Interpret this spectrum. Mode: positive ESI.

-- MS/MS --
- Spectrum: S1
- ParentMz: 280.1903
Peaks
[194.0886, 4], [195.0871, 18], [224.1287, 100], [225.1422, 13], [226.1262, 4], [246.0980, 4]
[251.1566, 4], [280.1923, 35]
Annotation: Ion C16H26NO3+, likely [M+H]+ of C16H25NO3; structure open. This scan alone may not settle the call. Retention time: 6.5 min.
Peak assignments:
280.1923: C16H26NO3+ precursor
224.1287: C12H18NO3+ loss of C4H8

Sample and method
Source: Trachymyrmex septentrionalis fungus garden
MS platform: maXis
Method: C18 reversed phase, ESI, maXis Q-TOF
Material: fungus garden
Extract: dichloromethane/methanol
Study: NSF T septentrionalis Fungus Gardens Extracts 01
